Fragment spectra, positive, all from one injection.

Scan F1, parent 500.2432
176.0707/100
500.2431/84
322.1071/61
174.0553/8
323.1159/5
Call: Formula candidates: C31H34NO5+, score 0.74. If right, neutral C31H33NO5, [M+H]+. If C31H34NO5+: fragments: 322.1071 C19H16NO4+, 176.0707 C10H10NO2+, 174.0553 C10H8NO2+.

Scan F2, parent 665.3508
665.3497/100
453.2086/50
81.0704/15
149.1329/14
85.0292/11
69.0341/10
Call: By mass alone: 149.1329 C11H17+, 81.0704 C6H9+, 69.0341 C4H5O+.

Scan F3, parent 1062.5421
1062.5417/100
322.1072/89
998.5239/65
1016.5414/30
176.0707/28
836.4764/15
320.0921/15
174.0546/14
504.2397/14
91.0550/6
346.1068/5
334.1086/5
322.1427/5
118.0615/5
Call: Neutral losses: CH2O2 to 1016.5414. By mass alone: 91.0550 C7H7+.

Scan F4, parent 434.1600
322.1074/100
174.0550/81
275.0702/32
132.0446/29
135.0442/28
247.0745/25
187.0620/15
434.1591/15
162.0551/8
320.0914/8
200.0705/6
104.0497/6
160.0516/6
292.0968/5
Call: Tentative composition C25H24NO6+. (p = 0.65).
Candidates for C25H23NO6 [M+H]+, with the chance of each: CCc1ccc2c(COC(=O)CCCN3C(=O)c4ccc(C)cc4C3=O)cc(=O)oc2c1 (0.04); Cc1ccc2c(c1)C(=O)N(CCCC(=O)OCc1cc(=O)oc3c(C)c(C)ccc13)C2=O (0.03); Cc1ccc2c(c1)C(=O)N(CCCC(=O)OCc1cc(=O)oc3cc(C)c(C)cc13)C2=O (0.03); other (0.90)
Annotated peaks: 104.0497 C7H6N+; 132.0446 C8H6NO+; 135.0442 C8H7O2+; 162.0551 C9H8NO2+; 174.0550 C10H8NO2+; 200.0705 C12H10NO2+; 275.0702 C18H11O3+; 292.0968 C18H14NO3+; 320.0914 C19H14NO4+; 322.1074 C19H16NO4+; 434.1591 C25H24NO6+ (precursor)

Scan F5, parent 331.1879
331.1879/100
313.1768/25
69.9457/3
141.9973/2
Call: Tentative composition C18H28NaO4+.

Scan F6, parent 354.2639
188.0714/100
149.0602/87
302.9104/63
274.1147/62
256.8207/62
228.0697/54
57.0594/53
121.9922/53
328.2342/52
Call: The ion is C20H36NO4+.

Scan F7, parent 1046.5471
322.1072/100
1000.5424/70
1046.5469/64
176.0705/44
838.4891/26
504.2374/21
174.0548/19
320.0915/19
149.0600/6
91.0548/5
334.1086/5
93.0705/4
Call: Neutral losses: CH2O2 to 1000.5424. By mass alone: 91.0548 C7H7+.

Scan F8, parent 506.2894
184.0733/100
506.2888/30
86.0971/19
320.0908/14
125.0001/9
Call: Tentatively the lipid PC 16:1;O (C24H46NO9P, [M+H-H2O]+). (p = 0.76).
Annotated peaks: 86.0971 C5H12N+; 125.0001 C2H6O4P+; 184.0733 C5H15NO4P+; 320.0908 C12H19NO7P+; 506.2888 C24H45NO8P+ (precursor)

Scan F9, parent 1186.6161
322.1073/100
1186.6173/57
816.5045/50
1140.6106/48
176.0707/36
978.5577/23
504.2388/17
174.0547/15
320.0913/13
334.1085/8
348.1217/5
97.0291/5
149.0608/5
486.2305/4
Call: Neutral losses: CH2O2 to 1140.6106. By mass alone: 97.0291 C5H5O2+.

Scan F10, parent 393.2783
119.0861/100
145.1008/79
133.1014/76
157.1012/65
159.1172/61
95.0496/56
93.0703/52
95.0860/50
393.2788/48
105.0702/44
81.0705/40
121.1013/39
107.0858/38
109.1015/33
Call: Ion C27H37O2+, likely [M+H]+ of C27H36O2; structure open. Class: Prenol lipids. (p = 0.74).
Candidates for C27H36O2 [M+H]+, with the chance of each: 3-hydroxy-10'-apo-alpha-carotenal, CC(C=CC=O)=CC=CC=C(C)C=CC=C(C)C=CC1C(C)=CC(O)CC1(C)C (0.37); other (0.63)
Annotated peaks: 81.0705 C6H9+; 93.0703 C7H9+; 95.0496 C6H7O+; 95.0860 C7H11+; 105.0702 C8H9+; 107.0858 C8H11+; 109.1015 C8H13+; 119.0861 C9H11+; 121.1013 C9H13+; 133.1014 C10H13+; 145.1008 C11H13+; 157.1012 C12H13+; 159.1172 C12H15+; 393.2788 C27H37O2+ (precursor)

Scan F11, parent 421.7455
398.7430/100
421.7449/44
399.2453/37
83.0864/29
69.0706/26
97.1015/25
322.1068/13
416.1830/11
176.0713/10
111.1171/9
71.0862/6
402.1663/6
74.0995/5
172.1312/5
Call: By mass alone: 111.1171 C8H15+, 97.1015 C7H13+, 71.0862 C5H11+, 69.0706 C5H9+.

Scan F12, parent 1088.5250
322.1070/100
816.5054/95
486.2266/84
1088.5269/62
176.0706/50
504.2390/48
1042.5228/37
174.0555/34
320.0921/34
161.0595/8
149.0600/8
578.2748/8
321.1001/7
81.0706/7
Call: Neutral losses: CH2O2 to 1042.5228. By mass alone: 81.0706 C6H9+.

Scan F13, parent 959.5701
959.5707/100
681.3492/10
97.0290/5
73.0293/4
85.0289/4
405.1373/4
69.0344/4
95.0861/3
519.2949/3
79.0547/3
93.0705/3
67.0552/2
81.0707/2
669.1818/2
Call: Tentative composition C51H84NaO15+. (p = 0.56).
Annotated peaks: 67.0552 C5H7+; 69.0344 C4H5O+; 73.0293 C3H5O2+; 79.0547 C6H7+; 81.0707 C6H9+; 85.0289 C4H5O2+; 93.0705 C7H9+; 95.0861 C7H11+; 97.0290 C5H5O2+; 405.1373 C15H26NaO11+; 959.5707 C51H84NaO15+ (precursor)

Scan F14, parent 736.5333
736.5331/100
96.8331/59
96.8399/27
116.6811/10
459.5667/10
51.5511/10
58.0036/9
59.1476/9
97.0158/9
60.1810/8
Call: The ion is C40H75NNaO9+. This ion alone may not settle the call.
